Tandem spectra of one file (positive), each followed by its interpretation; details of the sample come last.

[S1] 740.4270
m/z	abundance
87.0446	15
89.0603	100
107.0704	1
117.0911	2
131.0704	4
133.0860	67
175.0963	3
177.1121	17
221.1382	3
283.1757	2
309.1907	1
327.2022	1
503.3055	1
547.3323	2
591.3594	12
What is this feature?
Ranked ion formulas (unconfirmed): C31H66NO18+, score 0.53. Top candidate: [M+NH4]+ of C31H62O18. Assuming C31H66NO18+: assigned ions: 591.3594 C26H55O14+, 177.1121 C8H17O4+, 131.0704 C6H11O3+, 89.0603 C4H9O2+, 87.0446 C4H7O2+. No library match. Retention 4.5 min.

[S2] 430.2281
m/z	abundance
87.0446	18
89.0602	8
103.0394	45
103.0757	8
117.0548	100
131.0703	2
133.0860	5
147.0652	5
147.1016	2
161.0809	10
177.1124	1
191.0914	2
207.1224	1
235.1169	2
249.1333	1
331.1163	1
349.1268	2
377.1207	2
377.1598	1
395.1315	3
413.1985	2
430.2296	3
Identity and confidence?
Likely COC(=O)COCCOCCOCCOCCOCCOCCOCC(=O)O (C17H32O11, [M+NH4]+). Likely class: Carboxylic acids and derivatives. (p = 0.74). Retention 4.3 min.
Structure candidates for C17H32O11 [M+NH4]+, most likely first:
  COC(=O)COCCOCCOCCOCCOCCOCCOCC(=O)O 0.74
  other 0.26
Fragment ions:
  430.2296 C17H36NO11+ precursor
  161.0809 C7H13O4+
  147.0652 C6H11O4+
  117.0548 C5H9O3+
  103.0757 C5H11O2+
  103.0394 C4H7O3+
  89.0602 C4H9O2+
  87.0446 C4H7O2+

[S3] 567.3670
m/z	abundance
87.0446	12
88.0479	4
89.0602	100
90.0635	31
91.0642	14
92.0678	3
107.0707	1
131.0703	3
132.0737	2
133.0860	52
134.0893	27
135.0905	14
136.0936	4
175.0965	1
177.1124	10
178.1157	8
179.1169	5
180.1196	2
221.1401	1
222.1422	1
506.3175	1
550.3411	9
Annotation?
Small ions: 89.0602 C4H9O2+, 87.0446 C4H7O2+. Possible markers: 89.0602 (polyethylene glycol unit). No confident formula. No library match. Retention 4.4 min.

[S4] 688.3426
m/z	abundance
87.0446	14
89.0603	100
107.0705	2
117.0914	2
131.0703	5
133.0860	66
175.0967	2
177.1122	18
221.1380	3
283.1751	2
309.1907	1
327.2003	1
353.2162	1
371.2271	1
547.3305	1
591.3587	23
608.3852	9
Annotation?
Tentative composition C26H58NO17S+. (p = 0.61). Retention 4.2 min.
Structure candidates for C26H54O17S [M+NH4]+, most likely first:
  O=S(=O)(O)OCCOCCOCCOCCOCCOCCOCCOCCOCCOCCOCCOCCOCCO 0.49
  other 0.51
Fragment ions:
  591.3587 C26H55O14+ loss of H3NO3S
  177.1122 C8H17O4+
  131.0703 C6H11O3+
  89.0603 C4H9O2+
  87.0446 C4H7O2+

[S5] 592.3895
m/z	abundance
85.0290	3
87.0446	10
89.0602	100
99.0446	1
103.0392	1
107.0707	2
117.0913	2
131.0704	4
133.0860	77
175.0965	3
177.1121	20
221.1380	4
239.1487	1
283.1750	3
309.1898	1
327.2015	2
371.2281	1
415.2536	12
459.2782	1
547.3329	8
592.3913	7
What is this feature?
Ion C26H58NO13+, likely [M+NH4]+ of C26H54O13; structure open. (p = 0.77). Retention 4.4 min.
Structure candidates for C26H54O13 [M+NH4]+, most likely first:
  CCOCCOCCOCCOCCOCCOCCOCCOCCOCCOCCOCCOCCO 0.43
  OCCOCCOCCOCCOCCOCCCCOCCOCCOCCOCCOCCOCCO 0.05
  other 0.52
Fragment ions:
  592.3913 C26H58NO13+ precursor
  547.3329 C24H51O13+ loss of C2H7N
  177.1121 C8H17O4+
  89.0602 C4H9O2+
  87.0446 C4H7O2+

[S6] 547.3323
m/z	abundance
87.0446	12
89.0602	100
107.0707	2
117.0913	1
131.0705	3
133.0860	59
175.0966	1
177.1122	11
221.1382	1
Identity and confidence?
Likely dodecaethylene glycol, OCCOCCOCCOCCOCCOCCOCCOCCOCCOCCOCCOCCO (C24H50O13, [M+H]+). Likely class: Organooxygen compounds. (p = 0.84). Retention 4.5 min.
Structure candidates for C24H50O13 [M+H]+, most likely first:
  dodecaethylene glycol, OCCOCCOCCOCCOCCOCCOCCOCCOCCOCCOCCOCCO 0.84
  other 0.16
Fragment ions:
  177.1122 C8H17O4+
  89.0602 C4H9O2+
  87.0446 C4H7O2+

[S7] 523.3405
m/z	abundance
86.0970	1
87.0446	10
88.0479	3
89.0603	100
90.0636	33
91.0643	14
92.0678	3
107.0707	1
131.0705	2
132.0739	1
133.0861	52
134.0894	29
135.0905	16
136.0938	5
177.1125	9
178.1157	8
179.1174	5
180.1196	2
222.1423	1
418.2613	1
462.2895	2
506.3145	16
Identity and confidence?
Small ions: 89.0603 C4H9O2+, 87.0446 C4H7O2+. Possible markers: 89.0603 (polyethylene glycol unit). No confident formula. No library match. Retention 4.3 min.

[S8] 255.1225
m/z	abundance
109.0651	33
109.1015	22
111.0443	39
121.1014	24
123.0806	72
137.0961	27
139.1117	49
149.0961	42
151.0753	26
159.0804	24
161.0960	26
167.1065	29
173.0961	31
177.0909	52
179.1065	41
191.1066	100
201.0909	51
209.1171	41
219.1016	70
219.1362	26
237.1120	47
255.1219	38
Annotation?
Ion C13H19O5+, likely [M+H]+ of C13H18O5; structure open. (p = 0.82). Retention 4.4 min.
Structure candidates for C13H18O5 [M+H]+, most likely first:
  CC12CCC3CCCC4CC(=O)OC(O1)C34OO2 0.18
  CC(=O)C(CC(=O)O)C1=C(O)CC(C)(C)CC1=O 0.03
  other 0.79
Fragment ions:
  255.1219 C13H19O5+ precursor
  237.1120 C13H17O4+ loss of H2O
  219.1016 C13H15O3+ loss of 2 H2O
  209.1171 C12H17O3+ loss of CH2O2
  201.0909 C13H13O2+ loss of 3 H2O
  191.1066 C12H15O2+ loss of CH2O2 + H2O
  179.1065 C11H15O2+ loss of C2H4O3
  177.0909 C11H13O2+ loss of C2H6O3
  173.0961 C12H13O+ loss of CH6O4
  167.1065 C10H15O2+ loss of C3H4O3
  161.0960 C11H13O+ loss of C2H6O4
  159.0804 C11H11O+ loss of C2H8O4
  151.0753 C9H11O2+
  139.1117 C9H15O+
  111.0443 C6H7O2+
  109.1015 C8H13+
  109.0651 C7H9O+

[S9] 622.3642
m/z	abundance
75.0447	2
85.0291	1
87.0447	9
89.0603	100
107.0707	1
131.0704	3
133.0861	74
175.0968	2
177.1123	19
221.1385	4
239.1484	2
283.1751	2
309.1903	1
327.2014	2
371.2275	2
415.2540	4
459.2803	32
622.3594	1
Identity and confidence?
Ion C26H56NO15+, likely [M+NH4]+ of C26H52O15; structure open. Likely class: Organooxygen compounds. (p = 0.73). Retention 4.1 min.
Structure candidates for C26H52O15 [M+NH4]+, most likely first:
  CC1OC(OCCOCCOCCOCCOCCOCCOCCOCCOCCOCCO)C(O)C(O)C1O (in silico) 0.10
  OCCOCCOCCOCCOCCOCCOCCOCCOCCOCCOC1CC(O)C(O)C(CO)O1 (in silico) 0.03
  other 0.87
Fragment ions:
  622.3594 C26H56NO15+ precursor
  459.2803 C20H43O11+
  177.1123 C8H17O4+
  89.0603 C4H9O2+
  87.0447 C4H7O2+

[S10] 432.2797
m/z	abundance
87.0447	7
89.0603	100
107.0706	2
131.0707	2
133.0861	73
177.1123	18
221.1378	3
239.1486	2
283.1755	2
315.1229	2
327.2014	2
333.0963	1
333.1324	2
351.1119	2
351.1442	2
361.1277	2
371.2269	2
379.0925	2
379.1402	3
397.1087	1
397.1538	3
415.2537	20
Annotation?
[M+NH4]+ of C18H38O10; best candidate, uncertain: Nonaethylene glycol, OCCOCCOCCOCCOCCOCCOCCOCCOCCO. (p = 0.56). Retention 4.0 min.
Structure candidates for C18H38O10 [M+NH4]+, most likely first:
  Nonaethylene glycol, OCCOCCOCCOCCOCCOCCOCCOCCOCCO 0.56
  other 0.44
Fragment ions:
  415.2537 C18H39O10+ loss of NH3
  177.1123 C8H17O4+
  89.0603 C4H9O2+
  87.0447 C4H7O2+

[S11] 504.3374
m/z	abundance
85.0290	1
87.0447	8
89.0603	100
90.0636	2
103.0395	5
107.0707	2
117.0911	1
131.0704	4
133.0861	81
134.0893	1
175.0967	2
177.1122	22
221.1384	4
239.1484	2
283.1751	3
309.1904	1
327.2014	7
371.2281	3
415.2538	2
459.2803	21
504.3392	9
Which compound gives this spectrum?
[M+NH4]+ of C22H46O11; best candidate, uncertain: CCOCCOCCOCCOCCOCCOCCOCCOCCOCCOCCO. Likely class: Organooxygen compounds. (p = 0.64). Retention 4.0 min.
Structure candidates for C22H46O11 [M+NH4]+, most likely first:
  CCOCCOCCOCCOCCOCCOCCOCCOCCOCCOCCO 0.64
  OCCOCCOCCOCCOCCCCOCCOCCOCCOCCOCCO 0.03
  other 0.33
Fragment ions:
  504.3392 C22H50NO11+ precursor
  459.2803 C20H43O11+ loss of C2H7N
  327.2014 C14H31O8+
  221.1384 C10H21O5+
  177.1122 C8H17O4+
  103.0395 C4H7O3+
  89.0603 C4H9O2+
  87.0447 C4H7O2+

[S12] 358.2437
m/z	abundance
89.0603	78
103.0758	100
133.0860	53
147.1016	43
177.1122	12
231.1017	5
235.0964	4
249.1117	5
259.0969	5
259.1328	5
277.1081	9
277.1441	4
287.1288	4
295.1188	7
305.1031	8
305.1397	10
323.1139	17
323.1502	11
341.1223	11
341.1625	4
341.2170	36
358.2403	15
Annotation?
[M+NH4]+ of C15H32O8; a weak lead is COCCOCCOCCOCCOCCOCCOCCO or something close to it. Likely class: Organooxygen compounds. (p = 0.51). Retention 3.9 min.
Structure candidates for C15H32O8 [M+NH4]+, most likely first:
  COCCOCCOCCOCCOCCOCCOCCO 0.40
  other 0.60
Fragment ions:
  358.2403 C15H36NO8+ precursor
  341.2170 C15H33O8+ loss of NH3
  177.1122 C8H17O4+
  147.1016 C7H15O3+
  103.0758 C5H11O2+
  89.0603 C4H9O2+

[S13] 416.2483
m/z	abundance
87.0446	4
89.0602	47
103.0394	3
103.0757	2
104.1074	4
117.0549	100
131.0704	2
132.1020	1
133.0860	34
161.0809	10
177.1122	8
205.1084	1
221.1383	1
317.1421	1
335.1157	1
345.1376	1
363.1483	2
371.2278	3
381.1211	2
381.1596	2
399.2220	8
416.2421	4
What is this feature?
[M+NH4]+ of C17H34O10; a weak lead is COC(=O)COCCOCCOCCOCCOCCOCCOCCO or something close to it. Likely class: Carboxylic acids and derivatives. (p = 0.52). Retention 4.3 min.
Structure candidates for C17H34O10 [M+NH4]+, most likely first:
  COC(=O)COCCOCCOCCOCCOCCOCCOCCO 0.38
  other 0.62
Fragment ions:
  177.1122 C8H17O4+
  161.0809 C7H13O4+
  117.0549 C5H9O3+
  89.0602 C4H9O2+
  87.0446 C4H7O2+

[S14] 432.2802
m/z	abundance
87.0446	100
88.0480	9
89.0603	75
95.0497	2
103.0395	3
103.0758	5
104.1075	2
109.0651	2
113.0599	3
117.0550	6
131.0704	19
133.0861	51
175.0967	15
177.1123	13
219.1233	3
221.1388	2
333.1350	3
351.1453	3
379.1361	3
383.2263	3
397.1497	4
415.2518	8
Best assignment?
Likely Nonaethylene glycol, OCCOCCOCCOCCOCCOCCOCCOCCOCCO (C18H38O10, [M+NH4]+). Likely class: Organooxygen compounds. (p = 0.75). Retention 4.5 min.
Structure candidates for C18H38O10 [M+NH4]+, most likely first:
  Nonaethylene glycol, OCCOCCOCCOCCOCCOCCOCCOCCOCCO 0.75
  other 0.25
Fragment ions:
  177.1123 C8H17O4+
  175.0967 C8H15O4+
  131.0704 C6H11O3+
  117.0550 C5H9O3+
  103.0758 C5H11O2+
  89.0603 C4H9O2+
  87.0446 C4H7O2+

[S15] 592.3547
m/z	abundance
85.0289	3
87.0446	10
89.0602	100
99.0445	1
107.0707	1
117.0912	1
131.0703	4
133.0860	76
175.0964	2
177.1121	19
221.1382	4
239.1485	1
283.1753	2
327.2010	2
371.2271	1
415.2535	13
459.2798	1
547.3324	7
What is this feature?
Ion C25H54NO14+, likely [M+NH4]+ of C25H50O14; structure open. Likely class: Carboxylic acids and derivatives. (p = 0.85). Retention 4.4 min.
Structure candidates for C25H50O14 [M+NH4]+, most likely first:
  O=C(O)CCOCCOCCOCCOCCOCCOCCOCCOCCOCCOCCOCCO 0.13
  O=COCCOCCOCCOCCOCCOCCOCCOCCOCCOCCOCCOCCO (in silico) 0.12
  COC(=O)COCCOCCOCCOCCOCCOCCOCCOCCOCCOCCOCCO 0.09
  other 0.66
Fragment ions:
  547.3324 C24H51O13+ loss of CH3NO
  177.1121 C8H17O4+
  131.0703 C6H11O3+
  89.0602 C4H9O2+
  87.0446 C4H7O2+

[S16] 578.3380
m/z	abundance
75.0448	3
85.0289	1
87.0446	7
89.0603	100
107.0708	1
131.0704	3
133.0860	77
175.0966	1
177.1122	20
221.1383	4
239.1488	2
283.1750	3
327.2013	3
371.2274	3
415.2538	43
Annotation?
Tentative composition C24H52NO14+. Likely class: Organooxygen compounds. (p = 0.85). Retention 4.0 min.
Fragment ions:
  415.2538 C18H39O10+
  177.1122 C8H17O4+
  89.0603 C4H9O2+
  87.0446 C4H7O2+

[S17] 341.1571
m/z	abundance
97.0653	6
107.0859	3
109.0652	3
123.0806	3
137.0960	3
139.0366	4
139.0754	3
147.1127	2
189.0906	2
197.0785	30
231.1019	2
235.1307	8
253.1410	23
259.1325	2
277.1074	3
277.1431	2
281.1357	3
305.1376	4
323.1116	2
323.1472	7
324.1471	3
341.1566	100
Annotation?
Ion C15H26NaO7+, likely [M+Na]+ of C15H26O7; structure open. (p = 0.78). Retention 4.3 min.
Fragment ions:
  341.1566 C15H26NaO7+ precursor
  323.1472 C15H24NaO6+ loss of H2O
  253.1410 C12H22NaO4+ loss of C3H4O3
  235.1307 C12H20NaO3+
  231.1019 C14H15O3+
  197.0785 C8H14NaO4+
  189.0906 C12H13O2+
  139.0754 C8H11O2+
  139.0366 C5H8NaO3+
  109.0652 C7H9O+
  107.0859 C8H11+
  97.0653 C6H9O+

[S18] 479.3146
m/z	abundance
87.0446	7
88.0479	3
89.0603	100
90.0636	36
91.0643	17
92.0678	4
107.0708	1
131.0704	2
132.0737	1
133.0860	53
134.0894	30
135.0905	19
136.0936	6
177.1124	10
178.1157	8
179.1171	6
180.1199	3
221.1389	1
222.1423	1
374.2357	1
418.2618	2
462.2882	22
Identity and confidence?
Small ions: 89.0603 C4H9O2+, 87.0446 C4H7O2+. Possible markers: 89.0603 (polyethylene glycol unit). No confident formula. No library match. Retention 4.0 min.

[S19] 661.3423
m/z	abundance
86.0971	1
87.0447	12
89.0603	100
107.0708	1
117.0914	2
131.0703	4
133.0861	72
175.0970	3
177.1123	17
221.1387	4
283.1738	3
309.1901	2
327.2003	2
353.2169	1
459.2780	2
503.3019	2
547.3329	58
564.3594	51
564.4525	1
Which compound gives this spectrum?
Tentative composition C24H57N2O16S+. This ion alone may not settle the call. (p = 0.76). Retention 4.1 min.
Fragment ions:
  177.1123 C8H17O4+
  89.0603 C4H9O2+
  87.0447 C4H7O2+

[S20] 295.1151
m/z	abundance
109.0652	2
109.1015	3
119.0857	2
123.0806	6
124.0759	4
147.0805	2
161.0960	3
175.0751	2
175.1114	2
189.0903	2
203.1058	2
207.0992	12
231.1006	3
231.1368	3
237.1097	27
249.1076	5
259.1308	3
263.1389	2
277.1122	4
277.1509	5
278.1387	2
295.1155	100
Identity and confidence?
Tentative composition C13H20NaO6+. (p = 0.65). Retention 3.9 min.
Fragment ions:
  295.1155 C13H20NaO6+ precursor
  237.1097 C11H18NaO4+ loss of C2H2O2
  231.1006 C12H16NaO3+ loss of CH2O2 + H2O
  207.0992 C10H16NaO3+ loss of C3H4O3
  203.1058 C11H16NaO2+ loss of C2H4O4
  175.1114 C12H15O+
  175.0751 C11H11O2+
  161.0960 C11H13O+
  147.0805 C10H11O+
  119.0857 C9H11+
  109.1015 C8H13+
  109.0652 C7H9O+

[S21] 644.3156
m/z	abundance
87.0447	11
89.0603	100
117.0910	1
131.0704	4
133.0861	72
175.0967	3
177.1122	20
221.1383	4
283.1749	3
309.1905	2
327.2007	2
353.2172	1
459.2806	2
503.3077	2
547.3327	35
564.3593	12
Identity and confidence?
[M+NH4]+ of C24H50O16S; best candidate, uncertain: O=S(=O)(O)OCCOCCOCCOCCOCCOCCOCCOCCOCCOCCOCCOCCO. (p = 0.64). Retention 4.0 min.
Structure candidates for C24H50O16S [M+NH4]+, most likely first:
  O=S(=O)(O)OCCOCCOCCOCCOCCOCCOCCOCCOCCOCCOCCOCCO 0.64
  other 0.36
Fragment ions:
  547.3327 C24H51O13+ loss of H3NO3S
  177.1122 C8H17O4+
  89.0603 C4H9O2+
  87.0447 C4H7O2+

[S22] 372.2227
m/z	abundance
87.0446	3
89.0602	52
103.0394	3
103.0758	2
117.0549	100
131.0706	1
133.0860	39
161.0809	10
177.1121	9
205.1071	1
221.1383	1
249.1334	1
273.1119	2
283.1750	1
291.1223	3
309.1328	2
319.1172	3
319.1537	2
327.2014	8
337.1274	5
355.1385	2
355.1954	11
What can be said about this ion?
Likely COC(=O)COCCOCCOCCOCCOCCOCCO (C15H30O9, [M+NH4]+). (p = 0.73). Retention 4.0 min.
Structure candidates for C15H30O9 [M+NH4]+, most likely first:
  COC(=O)COCCOCCOCCOCCOCCOCCO 0.73
  O=C(O)CCOCCOCCOCCOCCOCCOCCO 0.05
  other 0.22
Fragment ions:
  327.2014 C14H31O8+ loss of CH3NO
  177.1121 C8H17O4+
  161.0809 C7H13O4+
  117.0549 C5H9O3+
  89.0602 C4H9O2+

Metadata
Source given for the study: environmental samples
Acquired on: Q Exactive
Material: seawater dissolved organic matter
Extract: PPL solid-phase extraction
Dataset: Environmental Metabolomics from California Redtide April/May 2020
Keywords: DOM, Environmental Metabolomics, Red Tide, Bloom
